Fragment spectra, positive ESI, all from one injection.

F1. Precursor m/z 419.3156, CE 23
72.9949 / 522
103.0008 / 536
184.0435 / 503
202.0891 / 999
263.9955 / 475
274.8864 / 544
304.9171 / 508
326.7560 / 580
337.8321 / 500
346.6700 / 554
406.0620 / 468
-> Best ion formula, uncertain: C26H43O4+. This scan alone may not settle the call. Some main peaks are unassigned, so the spectrum may be mixed. Retention time: 26.5 min.

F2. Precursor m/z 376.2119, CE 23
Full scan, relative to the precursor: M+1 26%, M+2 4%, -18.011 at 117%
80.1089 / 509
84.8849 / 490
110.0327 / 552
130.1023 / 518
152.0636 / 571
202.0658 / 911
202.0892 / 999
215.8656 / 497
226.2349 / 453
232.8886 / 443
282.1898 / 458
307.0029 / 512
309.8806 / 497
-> Best ion formula, uncertain: C21H30NO5+. Another ion of the same compound would help confirm this. Some main peaks are unassigned, so the spectrum may be mixed. Retention time: 26.5 min.

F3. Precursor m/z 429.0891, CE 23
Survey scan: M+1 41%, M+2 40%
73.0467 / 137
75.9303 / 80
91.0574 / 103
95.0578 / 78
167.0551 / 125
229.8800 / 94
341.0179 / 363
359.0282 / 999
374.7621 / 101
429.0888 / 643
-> Likely siloxane background ion. Retention time: 26.5 min.

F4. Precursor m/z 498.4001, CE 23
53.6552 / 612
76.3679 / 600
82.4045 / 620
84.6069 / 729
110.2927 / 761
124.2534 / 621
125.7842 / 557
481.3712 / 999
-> Ion formula C25H56NO8+; adduct and structure open. This scan alone may not settle the call. Some main peaks are unassigned, so the spectrum may be mixed. Retention time: 26.5 min.

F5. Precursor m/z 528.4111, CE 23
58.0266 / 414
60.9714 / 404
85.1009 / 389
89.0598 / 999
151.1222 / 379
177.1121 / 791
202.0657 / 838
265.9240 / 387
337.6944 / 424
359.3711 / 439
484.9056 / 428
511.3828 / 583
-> Best ion formula, uncertain: C26H58NO9+. Retention time: 26.5 min.

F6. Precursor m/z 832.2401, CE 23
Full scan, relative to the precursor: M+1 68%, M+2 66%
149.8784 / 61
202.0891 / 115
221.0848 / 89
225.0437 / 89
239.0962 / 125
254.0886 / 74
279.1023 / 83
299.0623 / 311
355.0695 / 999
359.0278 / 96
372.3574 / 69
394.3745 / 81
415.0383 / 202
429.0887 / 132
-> Likely siloxane background ion. Retention time: 26.5 min.

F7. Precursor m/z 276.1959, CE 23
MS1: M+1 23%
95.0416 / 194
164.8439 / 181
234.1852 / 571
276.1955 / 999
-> Best ion formula, uncertain: C17H26NO2+. Retention time: 26.5 min.
Structure candidates for C17H25NO2 [M+H]+, most likely first: [3-[1-(1-methylpyrrolidin-3-yl)butyl]phenyl] acetate, CCCC(c1cccc(OC(C)=O)c1)C1CCN(C)C1 (0.09) | N-(4-nonanoylphenyl)acetamide, CCCCCCCCC(=O)c1ccc(NC(C)=O)cc1 (0.05) | N-(4-acetylphenyl)nonanamide, CCCCCCCCC(=O)Nc1ccc(C(C)=O)cc1 (0.04) | other (0.82)
Peak formulas, by exact mass: m/z 234.1852 C15H24NO+ (C2H2O lost) | m/z 276.1955 C17H26NO2+ (precursor)

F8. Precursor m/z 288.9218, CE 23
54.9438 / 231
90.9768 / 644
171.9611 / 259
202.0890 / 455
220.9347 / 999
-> Likely inorganic or metal-containing ion. Retention time: 26.5 min.

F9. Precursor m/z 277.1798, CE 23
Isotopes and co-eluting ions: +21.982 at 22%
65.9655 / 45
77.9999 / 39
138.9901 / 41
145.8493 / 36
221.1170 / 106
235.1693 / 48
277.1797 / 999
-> Best ion formula, uncertain: C17H25O3+. Retention time: 26.5 min.

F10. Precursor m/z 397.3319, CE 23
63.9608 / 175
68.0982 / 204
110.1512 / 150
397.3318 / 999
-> Ion formula C24H45O4+; adduct and structure open. May be an in-source fragment. The spectrum may be mixed. Retention time: 26.6 min.

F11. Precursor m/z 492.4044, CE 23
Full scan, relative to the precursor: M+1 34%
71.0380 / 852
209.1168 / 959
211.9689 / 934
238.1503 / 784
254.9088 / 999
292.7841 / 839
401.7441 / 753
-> Best ion formula, uncertain: C30H54NO4+. This scan alone may not settle the call. Some main peaks are unassigned, so the spectrum may be mixed. Retention time: 26.6 min.

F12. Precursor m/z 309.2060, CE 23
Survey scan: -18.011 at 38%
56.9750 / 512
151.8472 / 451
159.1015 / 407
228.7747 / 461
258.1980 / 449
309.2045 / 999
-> Best ion formula, uncertain: C18H29O4+. Retention time: 26.6 min.

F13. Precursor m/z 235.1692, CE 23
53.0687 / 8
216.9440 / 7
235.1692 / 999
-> Best ion formula, uncertain: C15H23O2+. This scan alone may not settle the call. Retention time: 26.6 min.

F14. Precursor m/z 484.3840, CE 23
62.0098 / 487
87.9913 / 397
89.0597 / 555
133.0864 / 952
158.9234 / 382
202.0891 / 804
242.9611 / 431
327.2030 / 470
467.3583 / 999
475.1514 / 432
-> Best ion formula, uncertain: C24H54NO8+. The spectrum may be mixed. Retention time: 26.6 min.

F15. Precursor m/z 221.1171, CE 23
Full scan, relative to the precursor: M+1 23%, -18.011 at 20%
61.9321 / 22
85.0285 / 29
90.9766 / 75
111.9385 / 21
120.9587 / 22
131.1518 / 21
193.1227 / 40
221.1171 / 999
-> Ion formula C13H17O3+; adduct and structure open. This scan alone may not settle the call. Retention time: 26.6 min.

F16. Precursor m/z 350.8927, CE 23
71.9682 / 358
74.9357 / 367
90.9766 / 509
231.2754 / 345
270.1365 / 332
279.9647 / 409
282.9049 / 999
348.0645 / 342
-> Likely inorganic or metal-containing ion. Retention time: 26.6 min.

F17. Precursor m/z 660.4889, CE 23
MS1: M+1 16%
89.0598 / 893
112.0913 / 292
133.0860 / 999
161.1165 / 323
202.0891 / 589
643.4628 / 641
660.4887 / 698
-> Best ion formula, uncertain: C32H70NO12+. Retention time: 26.6 min.
Structure candidates for C32H66O12 [M+NH4]+, most likely first: CCCCCCCCCCOCCOCCOCCOCCOCCOCCOCCOCCOCCOCCOCCO (0.11) | other (0.89)
Peak formulas, by exact mass: m/z 89.0598 C4H9O2+ | m/z 133.0860 C6H13O3+ | m/z 161.1165 C8H17O3+ | m/z 643.4628 C32H67O12+ (NH3 lost) | m/z 660.4887 C32H70NO12+ (precursor)

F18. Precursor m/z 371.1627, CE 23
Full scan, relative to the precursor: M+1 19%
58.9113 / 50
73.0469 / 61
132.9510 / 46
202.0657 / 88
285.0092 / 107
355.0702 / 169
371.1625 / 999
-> Likely siloxane background ion. This scan alone may not settle the call. Retention time: 26.6 min.

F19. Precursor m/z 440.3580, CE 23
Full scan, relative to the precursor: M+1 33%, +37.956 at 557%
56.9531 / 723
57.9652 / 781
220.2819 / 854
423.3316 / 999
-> Best ion formula, uncertain: C22H50NO7+. This scan alone may not settle the call. Retention time: 26.6 min.

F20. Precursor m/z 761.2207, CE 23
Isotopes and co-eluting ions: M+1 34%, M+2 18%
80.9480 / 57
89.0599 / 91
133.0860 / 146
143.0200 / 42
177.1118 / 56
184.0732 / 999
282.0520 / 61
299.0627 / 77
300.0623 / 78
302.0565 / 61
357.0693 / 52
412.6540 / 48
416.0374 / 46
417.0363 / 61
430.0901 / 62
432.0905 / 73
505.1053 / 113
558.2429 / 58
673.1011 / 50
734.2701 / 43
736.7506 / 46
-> No confident match or formula. Retention time: 26.6 min.

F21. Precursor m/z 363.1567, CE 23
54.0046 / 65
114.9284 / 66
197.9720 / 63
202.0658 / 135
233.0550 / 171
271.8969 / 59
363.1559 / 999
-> Best ion formula, uncertain: C21H24NaO4+. Another ion of the same compound would help confirm this. Retention time: 26.6 min.

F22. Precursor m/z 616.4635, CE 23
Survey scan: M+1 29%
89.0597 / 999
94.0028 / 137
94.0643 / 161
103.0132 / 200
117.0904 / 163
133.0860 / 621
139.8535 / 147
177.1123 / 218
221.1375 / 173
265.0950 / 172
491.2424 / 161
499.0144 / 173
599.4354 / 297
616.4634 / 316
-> Tentatively CCCCCCCCCCOCCOCCOCCOCCOCCOCCOCCOCCOCCOCCO or a related isomer (C30H62O11, [M+NH4]+). Retention time: 26.6 min.
Structure candidates for C30H62O11 [M+NH4]+, most likely first: CCCCCCCCCCOCCOCCOCCOCCOCCOCCOCCOCCOCCOCCO (0.26) | CCCCCCCCCCC(O)COCCOCCOCCOCCOCCOCCOCCOCCOCCO (0.05) | other (0.69)
Peak formulas, by exact mass: m/z 89.0597 C4H9O2+ | m/z 117.0904 C6H13O2+ | m/z 133.0860 C6H13O3+ | m/z 177.1123 C8H17O4+ | m/z 221.1375 C10H21O5+ | m/z 599.4354 C30H63O11+ (NH3 lost) | m/z 616.4634 C30H66NO11+ (precursor)

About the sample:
Sample origin: Homo sapiens
Mass spectrometer: Thermo Orbitrap Exploris 240
Material: cultured fibroblast cells
Treatment: mock infection
Time: 24 hours post infection
Strain: HFF-hTERT fibroblasts
This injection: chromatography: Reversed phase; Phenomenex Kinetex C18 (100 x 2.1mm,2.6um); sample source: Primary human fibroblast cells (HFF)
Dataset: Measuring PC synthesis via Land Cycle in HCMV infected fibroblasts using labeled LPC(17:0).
